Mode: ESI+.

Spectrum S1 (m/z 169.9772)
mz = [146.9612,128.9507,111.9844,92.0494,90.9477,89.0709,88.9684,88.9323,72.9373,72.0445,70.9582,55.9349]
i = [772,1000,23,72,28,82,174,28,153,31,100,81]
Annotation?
Reads as inorganic or metal-containing ion. It comes off at 5.7 min.

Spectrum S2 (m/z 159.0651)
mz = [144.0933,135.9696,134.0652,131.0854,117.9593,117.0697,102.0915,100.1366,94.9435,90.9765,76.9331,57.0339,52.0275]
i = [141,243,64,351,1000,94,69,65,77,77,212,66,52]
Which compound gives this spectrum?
Reads as inorganic or metal-containing ion. This scan alone may not settle the call. It comes off at 5.7 min.

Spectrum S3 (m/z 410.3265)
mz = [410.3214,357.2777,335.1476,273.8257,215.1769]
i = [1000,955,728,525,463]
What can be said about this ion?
Tentatively Deoxycholic acid, CC(CCC(=O)O)C1CCC2C3CCC4CC(O)CCC4(C)C3CC(O)C12C or a related isomer (C24H40O4, [M+NH4]+). It comes off at 5.7 min.

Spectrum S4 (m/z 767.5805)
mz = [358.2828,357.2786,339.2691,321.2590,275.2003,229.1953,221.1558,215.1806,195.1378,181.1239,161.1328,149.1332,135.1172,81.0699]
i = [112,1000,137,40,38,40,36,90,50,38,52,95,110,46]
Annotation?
Tentatively CC(CCC(=O)OC1CCC2(C)C(CCC3C2CC(O)C2(C)C(C(C)CCC(=O)O)CCC32)C1)C1CCC2C3CCC4CC(O)CCC4(C)C3CC(O)C12C or a related isomer (C48H78O7, [M+H]+). Class: Steroids and steroid derivatives. It comes off at 5.8 min.
Peak assignments: m/z 81.0699 C6H9+; m/z 135.1172 C10H15+; m/z 149.1332 C11H17+; m/z 161.1328 C12H17+; m/z 195.1378 C12H19O2+; m/z 339.2691 C24H35O+; m/z 357.2786 C24H37O2+

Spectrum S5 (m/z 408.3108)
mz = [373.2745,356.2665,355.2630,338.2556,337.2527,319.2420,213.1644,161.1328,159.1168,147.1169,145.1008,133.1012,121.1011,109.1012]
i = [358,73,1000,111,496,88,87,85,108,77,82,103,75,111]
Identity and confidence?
Tentatively 7alpha-hydroxy-3-oxo-5beta-cholan-24-oate, CC(CCC(=O)O)C1CCC2C3C(O)CC4CC(=O)CCC4(C)C3CCC12C or a related isomer (C24H38O4, [M+NH4]+). It comes off at 5.8 min.
Candidates for C24H38O4 [M+NH4]+, with the chance of each: Apocholic acid, CC(CCC(=O)O)C1CCC2=C3CCC4CC(O)CCC4(C)C3CC(O)C21C 30%; 7alpha-hydroxy-3-oxo-5beta-cholan-24-oate, CC(CCC(=O)O)C1CCC2C3C(O)CC4CC(=O)CCC4(C)C3CCC12C 12%; none of these 58%
Peak assignments: m/z 109.1012 C8H13+; m/z 121.1011 C9H13+; m/z 133.1012 C10H13+; m/z 145.1008 C11H13+; m/z 147.1169 C11H15+; m/z 159.1168 C12H15+; m/z 161.1328 C12H17+; m/z 213.1644 C16H21+; m/z 319.2420 C24H31+; m/z 337.2527 C24H33O+; m/z 355.2630 C24H35O2+; m/z 373.2745 C24H37O3+

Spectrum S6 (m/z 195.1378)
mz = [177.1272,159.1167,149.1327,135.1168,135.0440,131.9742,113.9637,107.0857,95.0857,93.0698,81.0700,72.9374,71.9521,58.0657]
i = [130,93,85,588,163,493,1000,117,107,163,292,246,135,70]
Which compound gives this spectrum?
Ion C12H19O2+, likely [M+H]+ of C12H18O2; structure open. Some main peaks are unassigned, so the spectrum may be mixed. It comes off at 5.8 min.

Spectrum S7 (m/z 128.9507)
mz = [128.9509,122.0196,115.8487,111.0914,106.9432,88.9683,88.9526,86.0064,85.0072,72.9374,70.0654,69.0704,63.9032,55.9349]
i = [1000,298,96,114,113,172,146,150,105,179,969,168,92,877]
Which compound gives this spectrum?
Probably not a sample metabolite as such: iron adduct ion, FeC2H3NO2+. This scan alone may not settle the call. It comes off at 5.9 min.

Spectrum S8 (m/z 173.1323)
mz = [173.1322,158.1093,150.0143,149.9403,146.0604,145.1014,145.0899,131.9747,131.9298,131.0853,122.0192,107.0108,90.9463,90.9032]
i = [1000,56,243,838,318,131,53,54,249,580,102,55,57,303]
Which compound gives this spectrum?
Best ion formula, uncertain: C13H17+. It comes off at 5.9 min.

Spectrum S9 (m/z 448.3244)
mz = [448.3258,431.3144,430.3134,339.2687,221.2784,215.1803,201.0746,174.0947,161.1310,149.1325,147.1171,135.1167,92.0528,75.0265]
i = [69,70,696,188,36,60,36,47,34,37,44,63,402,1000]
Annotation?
Best ion formula, uncertain: C27H46NO2S+. It comes off at 5.9 min.
Candidates for C27H47NO3S [M+H-H2O]+, with the chance of each: CSCCNC(=O)CCC(C)C1CCC2C3C(O)CC4CC(O)CCC4(C)C3CCC12C 41%; CSCCNC(=O)CCC(C)C1CCC2C3CCC4CC(O)CCC4(C)C3CC(O)C12C 5%; none of these 54%
Peak assignments: m/z 75.0265 C3H7S+; m/z 92.0528 C3H10NS+; m/z 135.1167 C10H15+; m/z 147.1171 C11H15+; m/z 174.0947 C8H16NOS+; m/z 215.1803 C16H23+; m/z 339.2687 C24H35O+; m/z 430.3134 C27H44NOS+; m/z 448.3258 C27H46NO2S+ precursor

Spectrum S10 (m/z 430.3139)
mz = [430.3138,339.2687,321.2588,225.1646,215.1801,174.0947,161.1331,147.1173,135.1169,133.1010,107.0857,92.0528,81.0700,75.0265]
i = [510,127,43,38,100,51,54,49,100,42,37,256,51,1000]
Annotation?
Ion C27H44NOS+, likely [M+H-2H2O]+ of C27H47NO3S; structure open. This scan alone may not settle the call. It comes off at 5.9 min.
Candidates for C27H47NO3S [M+H-2H2O]+, with the chance of each: CSCCNC(=O)CCC(C)C1CCC2C3C(O)CC4CC(O)CCC4(C)C3CCC12C 17%; CSCCNC(=O)CCC(C)C1CCC2C3CC(O)C4CC(O)CCC4(C)C3CCC12C (in silico) 8%; CSCCNC(=O)CCC(C)C1CCC2C3CCC4CC(O)CCC4(C)C3CC(O)C12C 3%; none of these 72%
Peak assignments: m/z 75.0265 C3H7S+; m/z 81.0700 C6H9+; m/z 92.0528 C3H10NS+; m/z 133.1010 C10H13+; m/z 135.1169 C10H15+; m/z 147.1173 C11H15+; m/z 161.1331 C12H17+; m/z 174.0947 C8H16NOS+; m/z 215.1801 C16H23+; m/z 321.2588 C24H33+; m/z 339.2687 C24H35O+; m/z 430.3138 C27H44NOS+ precursor

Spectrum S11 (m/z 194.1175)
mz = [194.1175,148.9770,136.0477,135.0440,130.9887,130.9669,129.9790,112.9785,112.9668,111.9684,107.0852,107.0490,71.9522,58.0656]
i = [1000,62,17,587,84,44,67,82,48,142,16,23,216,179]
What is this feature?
Ion C11H16NO2+, likely [M]+ of C11H16NO2; structure open. It comes off at 6.0 min.
Candidates for C11H16NO2 [M]+, with the chance of each: (4-carboxyphenyl)methyl-trimethylazanium, C[N+](C)(C)Cc1ccc(C(=O)O)cc1 48%; (3-carboxyphenyl)methyl-trimethylazanium, C[N+](C)(C)Cc1cccc(C(=O)O)c1 3%; none of these 49%
Peak assignments: m/z 58.0656 C3H8N+; m/z 135.0440 C8H7O2+; m/z 194.1175 C11H16NO2+ precursor

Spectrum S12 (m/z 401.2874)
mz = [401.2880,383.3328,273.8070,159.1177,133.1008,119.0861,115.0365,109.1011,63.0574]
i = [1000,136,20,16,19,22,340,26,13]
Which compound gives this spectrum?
Ion C20H42NaO6+, likely [M+Na]+ of C20H42O6; structure open. It comes off at 6.0 min.
Peak assignments: m/z 109.1011 C8H13+; m/z 115.0365 C3H8NaO3+; m/z 119.0861 C9H11+; m/z 133.1008 C10H13+; m/z 159.1177 C12H15+; m/z 401.2880 C20H42NaO6+ precursor

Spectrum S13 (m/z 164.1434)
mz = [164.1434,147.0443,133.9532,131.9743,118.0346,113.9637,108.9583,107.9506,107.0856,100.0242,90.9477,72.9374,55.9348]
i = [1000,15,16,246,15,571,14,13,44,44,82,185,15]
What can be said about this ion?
Reads as inorganic or metal-containing ion. It comes off at 6.0 min.

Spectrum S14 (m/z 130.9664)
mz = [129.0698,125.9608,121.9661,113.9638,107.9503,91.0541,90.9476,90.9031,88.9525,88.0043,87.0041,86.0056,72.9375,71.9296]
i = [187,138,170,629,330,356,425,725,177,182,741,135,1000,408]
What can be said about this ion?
Reads as inorganic or metal-containing ion. It comes off at 6.1 min.

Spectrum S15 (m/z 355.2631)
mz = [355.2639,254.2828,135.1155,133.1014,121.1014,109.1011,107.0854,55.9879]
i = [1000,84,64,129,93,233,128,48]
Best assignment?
Best ion formula, uncertain: C24H35O2+. It comes off at 6.1 min.
Candidates for C24H34O2 [M+H]+, with the chance of each: C=CC(C)=CC=CC(C)=CC(=C(CC)C(=O)O)C1=C(C)CCCC1(C)C 9%; 5beta-Chola-3,8(14),11-trien-24-oic Acid, CC(CCC(=O)O)C1CCC2=C3CCC4C=CCCC4(C)C3C=CC21C 4%; none of these 87%
Peak assignments: m/z 107.0854 C8H11+; m/z 109.1011 C8H13+; m/z 121.1014 C9H13+; m/z 133.1014 C10H13+; m/z 355.2639 C24H35O2+ precursor

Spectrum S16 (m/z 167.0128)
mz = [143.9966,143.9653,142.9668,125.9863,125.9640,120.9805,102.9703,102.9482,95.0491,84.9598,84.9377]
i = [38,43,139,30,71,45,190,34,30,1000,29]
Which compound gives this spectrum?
Reads as inorganic or metal-containing ion. It comes off at 6.2 min.

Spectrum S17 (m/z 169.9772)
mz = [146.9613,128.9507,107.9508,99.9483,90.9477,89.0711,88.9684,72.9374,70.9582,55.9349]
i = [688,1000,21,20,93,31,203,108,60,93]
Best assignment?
Reads as inorganic or metal-containing ion. It comes off at 6.2 min.

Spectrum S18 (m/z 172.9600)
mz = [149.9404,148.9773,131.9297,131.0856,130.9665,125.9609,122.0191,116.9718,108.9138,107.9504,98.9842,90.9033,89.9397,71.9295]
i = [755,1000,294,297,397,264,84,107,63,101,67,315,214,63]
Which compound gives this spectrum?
Reads as inorganic or metal-containing ion. It comes off at 6.2 min.

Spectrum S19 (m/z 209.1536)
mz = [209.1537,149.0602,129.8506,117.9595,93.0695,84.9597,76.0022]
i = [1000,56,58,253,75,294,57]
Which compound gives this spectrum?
Best ion formula, uncertain: C13H21O2+. This scan alone may not settle the call. It comes off at 6.2 min.

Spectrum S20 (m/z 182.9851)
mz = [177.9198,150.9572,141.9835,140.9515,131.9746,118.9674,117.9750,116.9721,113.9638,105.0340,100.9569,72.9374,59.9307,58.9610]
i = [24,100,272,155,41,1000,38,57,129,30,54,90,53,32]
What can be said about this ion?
Reads as inorganic or metal-containing ion. It comes off at 6.2 min.

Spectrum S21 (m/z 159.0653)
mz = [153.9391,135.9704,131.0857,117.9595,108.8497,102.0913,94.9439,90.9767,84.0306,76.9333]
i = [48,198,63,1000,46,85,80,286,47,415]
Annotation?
Reads as inorganic or metal-containing ion. It comes off at 6.2 min.

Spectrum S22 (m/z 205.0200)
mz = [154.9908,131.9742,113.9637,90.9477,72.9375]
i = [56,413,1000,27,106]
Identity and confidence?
Reads as inorganic or metal-containing ion. It comes off at 6.3 min.

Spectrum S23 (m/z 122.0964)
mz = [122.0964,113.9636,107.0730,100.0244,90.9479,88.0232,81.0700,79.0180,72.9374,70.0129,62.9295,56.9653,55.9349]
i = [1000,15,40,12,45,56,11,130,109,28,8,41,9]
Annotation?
Composition C8H12N+; not identified further. This scan alone may not settle the call. It comes off at 6.3 min.

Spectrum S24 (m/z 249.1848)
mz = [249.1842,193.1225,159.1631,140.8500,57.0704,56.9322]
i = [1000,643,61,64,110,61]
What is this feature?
Ion C16H25O2+, likely [M+H]+ of C16H24O2; structure open. It comes off at 6.3 min.
Candidates for C16H24O2 [M+H]+, with the chance of each: 3',5'-Bis(tert-butyl)-4'-hydroxyacetophenone, CC(=O)c1cc(C(C)(C)C)c(O)c(C(C)(C)C)c1 49%; 4-tert-butyl-2,2,6,7-tetramethyl-3H-1-benzofuran-5-ol, Cc1c(C)c2c(c(C(C)(C)C)c1O)CC(C)(C)O2 12%; none of these 39%
Peak assignments: m/z 57.0704 C4H9+; m/z 193.1225 C12H17O2+; m/z 249.1842 C16H25O2+ precursor

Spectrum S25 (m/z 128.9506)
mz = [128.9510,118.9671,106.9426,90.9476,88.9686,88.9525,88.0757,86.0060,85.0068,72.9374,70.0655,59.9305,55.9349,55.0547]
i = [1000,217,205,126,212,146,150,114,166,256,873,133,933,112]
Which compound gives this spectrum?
Probably not a sample metabolite as such: iron adduct ion, FeC2H3NO2+. This scan alone may not settle the call. It comes off at 6.3 min.

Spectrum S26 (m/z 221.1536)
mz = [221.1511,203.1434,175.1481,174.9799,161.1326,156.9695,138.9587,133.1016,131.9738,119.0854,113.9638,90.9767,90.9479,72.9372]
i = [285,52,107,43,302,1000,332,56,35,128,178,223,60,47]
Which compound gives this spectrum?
Best ion formula, uncertain: C14H21O2+. Some main peaks are unassigned, so the spectrum may be mixed. It comes off at 6.3 min.

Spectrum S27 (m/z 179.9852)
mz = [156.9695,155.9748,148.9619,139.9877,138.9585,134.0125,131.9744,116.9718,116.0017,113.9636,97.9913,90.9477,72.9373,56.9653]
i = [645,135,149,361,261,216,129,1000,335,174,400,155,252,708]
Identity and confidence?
Reads as inorganic or metal-containing ion. It comes off at 6.4 min.

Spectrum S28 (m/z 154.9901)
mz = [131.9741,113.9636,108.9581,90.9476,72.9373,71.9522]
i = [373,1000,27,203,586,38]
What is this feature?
Reads as inorganic or metal-containing ion. It comes off at 6.5 min.

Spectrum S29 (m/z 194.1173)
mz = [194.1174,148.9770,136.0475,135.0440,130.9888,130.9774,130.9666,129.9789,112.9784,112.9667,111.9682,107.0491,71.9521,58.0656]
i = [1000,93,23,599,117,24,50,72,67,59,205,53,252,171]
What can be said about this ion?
Ion C11H16NO2+, likely [M]+ of C11H16NO2; structure open. It comes off at 6.5 min.

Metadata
Sample origin: Rattus
Acquired on: Q Exactive
Preparation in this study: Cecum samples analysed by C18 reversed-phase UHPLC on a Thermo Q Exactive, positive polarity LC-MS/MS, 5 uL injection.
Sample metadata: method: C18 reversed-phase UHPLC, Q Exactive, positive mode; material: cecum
Data set: SEED - Rat Cecum
